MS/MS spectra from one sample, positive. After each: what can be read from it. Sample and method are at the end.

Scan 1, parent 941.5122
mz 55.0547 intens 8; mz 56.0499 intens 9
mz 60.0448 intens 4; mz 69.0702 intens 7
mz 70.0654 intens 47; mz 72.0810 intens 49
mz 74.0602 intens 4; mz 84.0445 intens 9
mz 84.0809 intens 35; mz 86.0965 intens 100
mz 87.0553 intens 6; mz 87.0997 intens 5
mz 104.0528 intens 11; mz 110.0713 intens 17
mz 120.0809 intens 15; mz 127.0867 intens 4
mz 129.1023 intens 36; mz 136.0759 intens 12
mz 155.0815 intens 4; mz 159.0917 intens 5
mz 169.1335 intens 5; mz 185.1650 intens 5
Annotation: Fragments with one fitting formula: 120.0809 C8H10N+, 87.0553 C3H7N2O+, 86.0965 C5H12N+, 84.0809 C5H10N+, 84.0445 C4H6NO+, 72.0810 C4H10N+, 70.0654 C4H8N+, 69.0702 C5H9+, 56.0499 C3H6N+, 55.0547 C4H7+. Often a marker: 86.0965 (leucine or isoleucine immonium), 84.0809 (lysine or pipecolate immonium), 70.0654 (proline immonium); isomers are possible. Formula: undetermined. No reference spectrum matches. Retention time: 269 s.

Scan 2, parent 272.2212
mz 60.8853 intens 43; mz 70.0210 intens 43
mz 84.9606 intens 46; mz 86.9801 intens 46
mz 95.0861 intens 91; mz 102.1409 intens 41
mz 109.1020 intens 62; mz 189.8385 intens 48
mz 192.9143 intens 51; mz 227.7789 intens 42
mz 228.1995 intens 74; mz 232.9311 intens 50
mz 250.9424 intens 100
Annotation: Ion formula probably C15H30NO3+. Retention time: 242 s.

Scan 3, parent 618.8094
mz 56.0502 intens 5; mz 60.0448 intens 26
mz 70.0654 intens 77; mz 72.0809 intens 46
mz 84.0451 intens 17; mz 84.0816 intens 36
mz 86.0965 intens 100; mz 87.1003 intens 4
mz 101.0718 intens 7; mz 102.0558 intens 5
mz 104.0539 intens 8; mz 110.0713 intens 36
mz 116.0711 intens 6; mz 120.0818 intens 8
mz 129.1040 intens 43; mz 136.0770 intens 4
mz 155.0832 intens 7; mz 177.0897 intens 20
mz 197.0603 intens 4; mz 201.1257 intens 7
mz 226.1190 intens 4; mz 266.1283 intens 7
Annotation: Fragments with one fitting formula: 120.0818 C8H10N+, 116.0711 C5H10NO2+, 102.0558 C4H8NO2+, 101.0718 C4H9N2O+, 86.0965 C5H12N+, 84.0816 C5H10N+, 84.0451 C4H6NO+, 72.0809 C4H10N+, 70.0654 C4H8N+, 60.0448 C2H6NO+, 56.0502 C3H6N+. Often a marker: 86.0965 (leucine or isoleucine immonium), 84.0816 (lysine or pipecolate immonium), 84.0451 (glutamate or glutamine fragment); isomers are possible. Formula: undetermined. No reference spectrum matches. Retention time: 157 s.

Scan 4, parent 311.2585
mz 55.0547 intens 9 = C4H7+; mz 57.0339 intens 8 = C3H5O+
mz 57.0703 intens 29 = C4H9+; mz 67.0545 intens 12 = C5H7+
mz 69.0702 intens 23 = C5H9+; mz 71.0858 intens 24 = C5H11+
mz 81.0700 intens 21 = C6H9+; mz 83.0856 intens 26 = C6H11+
mz 85.1013 intens 15 = C6H13+; mz 93.0699 intens 9 = C7H9+
mz 95.0855 intens 23 = C7H11+; mz 97.1012 intens 18 = C7H13+
mz 107.0855 intens 9 = C8H11+; mz 109.1012 intens 16 = C8H13+
mz 111.1168 intens 9 = C8H15+; mz 121.1011 intens 11 = C9H13+
mz 123.1168 intens 9 = C9H15+; mz 135.1169 intens 12 = C10H15+
mz 149.1325 intens 8 = C11H17+; mz 257.2256 intens 6 = C19H29+
mz 293.2225 intens 8; mz 311.2585 intens 100 = C19H35O3+ (precursor)
Annotation: Ion formula probably C19H35O3+. This scan alone may not settle the call. Confidence 0.89. Retention time: 333 s.

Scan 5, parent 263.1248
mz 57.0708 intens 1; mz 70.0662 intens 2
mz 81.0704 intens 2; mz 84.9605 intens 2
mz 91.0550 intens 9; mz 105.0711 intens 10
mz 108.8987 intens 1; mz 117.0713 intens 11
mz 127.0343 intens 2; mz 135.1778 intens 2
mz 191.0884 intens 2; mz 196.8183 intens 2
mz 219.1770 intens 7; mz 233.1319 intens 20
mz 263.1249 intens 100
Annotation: Ion formula probably C13H20NaO4+. Another ion of the same compound would help confirm this. Retention time: 225 s.

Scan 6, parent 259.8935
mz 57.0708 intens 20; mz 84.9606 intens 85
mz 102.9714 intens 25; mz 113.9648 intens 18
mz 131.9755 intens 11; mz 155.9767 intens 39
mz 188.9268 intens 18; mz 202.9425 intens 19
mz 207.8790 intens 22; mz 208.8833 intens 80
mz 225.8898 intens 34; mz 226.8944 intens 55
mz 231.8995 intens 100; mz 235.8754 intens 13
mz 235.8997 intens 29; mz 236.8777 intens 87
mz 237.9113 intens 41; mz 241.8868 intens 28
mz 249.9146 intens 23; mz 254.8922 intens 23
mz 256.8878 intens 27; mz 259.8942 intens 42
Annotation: Likely inorganic or metal-containing ion. Confidence 0.80. Retention time: 471 s.

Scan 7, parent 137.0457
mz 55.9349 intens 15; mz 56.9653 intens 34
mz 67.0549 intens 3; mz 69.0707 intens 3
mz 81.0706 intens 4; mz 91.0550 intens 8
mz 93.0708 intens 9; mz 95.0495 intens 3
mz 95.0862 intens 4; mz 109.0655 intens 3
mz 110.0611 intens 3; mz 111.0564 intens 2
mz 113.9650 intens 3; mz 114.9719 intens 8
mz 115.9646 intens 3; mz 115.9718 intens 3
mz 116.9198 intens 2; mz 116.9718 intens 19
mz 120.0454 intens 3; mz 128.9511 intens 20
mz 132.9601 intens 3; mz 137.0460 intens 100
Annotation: Ion formula probably C5H5N4O+. Retention time: 195 s.

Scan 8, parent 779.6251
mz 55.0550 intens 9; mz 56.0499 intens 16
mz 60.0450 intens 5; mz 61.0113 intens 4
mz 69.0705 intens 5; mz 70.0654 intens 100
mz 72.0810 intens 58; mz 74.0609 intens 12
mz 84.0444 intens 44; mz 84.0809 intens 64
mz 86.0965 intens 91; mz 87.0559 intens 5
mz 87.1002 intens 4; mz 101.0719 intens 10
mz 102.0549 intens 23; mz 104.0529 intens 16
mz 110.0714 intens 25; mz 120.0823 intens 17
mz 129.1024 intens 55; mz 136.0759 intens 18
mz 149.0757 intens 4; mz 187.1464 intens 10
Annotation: Fragments with one fitting formula: 102.0549 C4H8NO2+, 101.0719 C4H9N2O+, 87.0559 C3H7N2O+, 86.0965 C5H12N+, 84.0809 C5H10N+, 84.0444 C4H6NO+, 74.0609 C3H8NO+, 72.0810 C4H10N+, 70.0654 C4H8N+, 60.0450 C2H6NO+, 56.0499 C3H6N+, 55.0550 C4H7+. Often a marker: 86.0965 (leucine or isoleucine immonium), 84.0809 (lysine or pipecolate immonium), 84.0444 (glutamate or glutamine fragment); isomers are possible. Formula: undetermined. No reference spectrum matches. Retention time: 220 s.

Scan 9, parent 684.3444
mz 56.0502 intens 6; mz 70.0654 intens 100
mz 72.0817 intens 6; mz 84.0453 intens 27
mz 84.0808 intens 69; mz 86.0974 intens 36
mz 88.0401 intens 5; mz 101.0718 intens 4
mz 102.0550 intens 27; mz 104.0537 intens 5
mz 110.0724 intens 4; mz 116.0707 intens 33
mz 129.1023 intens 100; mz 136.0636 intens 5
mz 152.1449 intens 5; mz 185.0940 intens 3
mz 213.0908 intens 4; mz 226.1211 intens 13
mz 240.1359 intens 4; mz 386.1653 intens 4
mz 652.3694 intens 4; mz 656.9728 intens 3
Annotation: Fragments with one fitting formula: 116.0707 C5H10NO2+, 102.0550 C4H8NO2+, 88.0401 C3H6NO2+, 86.0974 C5H12N+, 84.0808 C5H10N+, 84.0453 C4H6NO+, 72.0817 C4H10N+, 70.0654 C4H8N+, 56.0502 C3H6N+. Often a marker: 86.0974 (leucine or isoleucine immonium), 84.0808 (lysine or pipecolate immonium), 84.0453 (glutamate or glutamine fragment); isomers are possible. Formula: undetermined. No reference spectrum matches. Retention time: 142 s.

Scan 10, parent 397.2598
mz 71.0500 intens 7 = C4H7O+; mz 81.0704 intens 2
mz 83.0495 intens 11 = C5H7O+; mz 101.0608 intens 16 = C5H9O2+
mz 107.0492 intens 23 = C7H7O+ hydroxybenzyl; mz 119.0703 intens 9 = C5H11O3+ from *CC(CO)(CO)CO
mz 147.0668 intens 2; mz 149.0599 intens 30 = C9H9O2+
mz 150.0647 intens 2; mz 161.0828 intens 6
mz 163.1117 intens 19 = C11H15O+; mz 184.0750 intens 3
mz 219.1777 intens 10; mz 220.1788 intens 4
mz 267.0949 intens 4; mz 267.1222 intens 100 = C14H19O5+
mz 268.1261 intens 18; mz 285.1326 intens 22 = C14H21O6+
mz 286.1384 intens 3; mz 323.1852 intens 21 = C18H27O5+
mz 324.1914 intens 2
Annotation: Likely CC(C)(C)c1cc(CCC(=O)OCC(CO)(CO)CO)cc(C(C)(C)C)c1O (C22H36O6, [M+H]+). Confidence 0.70. Retention time: 282 s.
Chance of each structure for C22H36O6 [M+H]+: CC(C)(C)c1cc(CCC(=O)OCC(CO)(CO)CO)cc(C(C)(C)C)c1O (0.70); CC(C)(C)c1cc(CCC(=O)C(O)C(CO)(CO)CO)cc(C(C)(C)C)c1O (0.03); other (0.27)

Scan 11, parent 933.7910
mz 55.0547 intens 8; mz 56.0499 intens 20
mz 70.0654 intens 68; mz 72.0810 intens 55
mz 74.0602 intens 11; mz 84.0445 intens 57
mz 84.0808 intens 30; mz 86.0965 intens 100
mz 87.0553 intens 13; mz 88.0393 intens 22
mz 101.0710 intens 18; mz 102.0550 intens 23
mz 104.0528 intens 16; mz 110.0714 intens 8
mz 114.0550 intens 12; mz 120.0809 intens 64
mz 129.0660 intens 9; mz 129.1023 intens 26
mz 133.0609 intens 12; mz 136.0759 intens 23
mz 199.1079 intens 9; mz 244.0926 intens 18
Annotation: Fragments with one fitting formula: 120.0809 C8H10N+, 114.0550 C5H8NO2+, 102.0550 C4H8NO2+, 101.0710 C4H9N2O+, 88.0393 C3H6NO2+, 87.0553 C3H7N2O+, 86.0965 C5H12N+, 84.0808 C5H10N+, 84.0445 C4H6NO+, 74.0602 C3H8NO+, 72.0810 C4H10N+, 70.0654 C4H8N+, 56.0499 C3H6N+, 55.0547 C4H7+. Often a marker: 120.0809 (phenylalanine immonium), 86.0965 (leucine or isoleucine immonium), 84.0808 (lysine or pipecolate immonium); isomers are possible. Formula: undetermined. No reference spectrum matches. Retention time: 246 s.

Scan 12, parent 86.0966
mz 53.0027 intens 5; mz 56.0499 intens 7 = C3H6N+
mz 56.9653 intens 7; mz 57.0578 intens 19
mz 58.0656 intens 11 = C3H8N+; mz 58.9955 intens 2
mz 67.0546 intens 3; mz 68.0498 intens 4
mz 69.0338 intens 27; mz 69.0702 intens 87 = C5H9+
mz 70.0654 intens 3; mz 70.0735 intens 6
mz 71.0294 intens 2; mz 71.0732 intens 6
mz 76.0264 intens 2; mz 86.0965 intens 100 = C5H12N+ (precursor)
Annotation: C5H12N+; most likely C5H11N as [M+H]+. No structure assigned. Confidence 0.78. Retention time: 22 s.
Chance of each structure for C5H11N [M+H]+: pentan-2-imine, CCCC(C)=N (0.07); Piperidine, C1CCNCC1 (0.07); other (0.86)

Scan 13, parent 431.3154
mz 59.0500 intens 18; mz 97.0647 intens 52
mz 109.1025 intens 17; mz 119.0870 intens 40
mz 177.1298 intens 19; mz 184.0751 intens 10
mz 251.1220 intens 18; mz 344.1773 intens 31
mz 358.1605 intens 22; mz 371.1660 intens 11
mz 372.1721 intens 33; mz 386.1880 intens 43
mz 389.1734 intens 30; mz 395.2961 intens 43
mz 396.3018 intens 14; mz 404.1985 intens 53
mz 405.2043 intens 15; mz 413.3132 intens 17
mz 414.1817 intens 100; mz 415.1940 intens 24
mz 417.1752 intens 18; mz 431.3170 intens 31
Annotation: Ion formula probably C27H43O4+. Some main peaks are unassigned, so the spectrum may be mixed. Retention time: 316 s.

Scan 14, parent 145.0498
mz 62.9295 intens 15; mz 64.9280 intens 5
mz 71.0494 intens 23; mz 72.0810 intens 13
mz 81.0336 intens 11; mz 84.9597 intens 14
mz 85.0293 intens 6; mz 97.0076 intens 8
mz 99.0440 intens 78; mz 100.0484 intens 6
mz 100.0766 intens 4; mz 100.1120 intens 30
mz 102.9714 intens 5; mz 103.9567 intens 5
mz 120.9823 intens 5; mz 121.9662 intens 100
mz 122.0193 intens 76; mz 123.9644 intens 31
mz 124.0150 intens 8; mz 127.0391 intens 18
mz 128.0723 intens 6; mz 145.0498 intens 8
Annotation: Ion formula C6H9O4+; adduct and structure open. Some main peaks are unassigned, so the spectrum may be mixed. Retention time: 277 s.

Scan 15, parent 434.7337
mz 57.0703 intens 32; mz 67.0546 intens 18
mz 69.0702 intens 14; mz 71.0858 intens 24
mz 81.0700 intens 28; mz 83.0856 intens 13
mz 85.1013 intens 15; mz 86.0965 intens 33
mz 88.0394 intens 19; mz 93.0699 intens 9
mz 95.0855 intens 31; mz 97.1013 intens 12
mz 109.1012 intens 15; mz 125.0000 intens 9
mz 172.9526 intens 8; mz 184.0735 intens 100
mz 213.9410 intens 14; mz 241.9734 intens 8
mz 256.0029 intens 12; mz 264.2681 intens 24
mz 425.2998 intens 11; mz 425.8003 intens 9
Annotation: Fragments with one fitting formula: 109.1012 C8H13+, 97.1013 C7H13+, 95.0855 C7H11+, 93.0699 C7H9+, 88.0394 C3H6NO2+, 86.0965 C5H12N+, 85.1013 C6H13+, 83.0856 C6H11+, 81.0700 C6H9+, 71.0858 C5H11+, 69.0702 C5H9+, 67.0546 C5H7+, 57.0703 C4H9+. Formula: undetermined. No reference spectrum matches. Retention time: 468 s.

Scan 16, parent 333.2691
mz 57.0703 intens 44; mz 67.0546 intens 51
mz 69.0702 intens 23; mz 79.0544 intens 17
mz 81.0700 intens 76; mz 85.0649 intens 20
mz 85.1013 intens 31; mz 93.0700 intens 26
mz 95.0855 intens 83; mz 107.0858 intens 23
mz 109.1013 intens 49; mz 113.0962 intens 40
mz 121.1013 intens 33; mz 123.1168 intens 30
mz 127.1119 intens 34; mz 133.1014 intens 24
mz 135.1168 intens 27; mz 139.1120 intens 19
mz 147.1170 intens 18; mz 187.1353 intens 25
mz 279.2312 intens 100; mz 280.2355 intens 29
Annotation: Fragments with one fitting formula: 133.1014 C10H13+, 123.1168 C9H15+, 121.1013 C9H13+, 109.1013 C8H13+, 107.0858 C8H11+, 95.0855 C7H11+, 93.0700 C7H9+, 85.1013 C6H13+, 81.0700 C6H9+, 79.0544 C6H7+, 69.0702 C5H9+, 67.0546 C5H7+, 57.0703 C4H9+. Formula: undetermined. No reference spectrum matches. Retention time: 269 s.

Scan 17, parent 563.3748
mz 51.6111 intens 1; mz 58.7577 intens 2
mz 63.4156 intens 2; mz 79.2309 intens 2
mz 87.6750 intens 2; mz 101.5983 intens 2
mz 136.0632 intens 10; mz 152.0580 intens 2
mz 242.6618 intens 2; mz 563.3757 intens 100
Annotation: Ion formula C27H56NaO10+; adduct and structure open. Another ion of the same compound would help confirm this. Retention time: 256 s.

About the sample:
Sample origin: Mus musculus
MS platform: Q-Exactive
Preparation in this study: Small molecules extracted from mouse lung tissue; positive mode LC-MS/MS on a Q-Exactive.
Treatment: intermittent hypoxia/hypercapnia (IHH)
Time: 4 weeks
Medium: high-fat diet
Method: positive mode LC-MS/MS, Q-Exactive
Setting: In chamber
Genotype: LDLR knockout
Material: lung tissue
Latitude and longitude as deposited: 32.84 N, 117.26 W
Project: Mouse Lung Tissue Extract
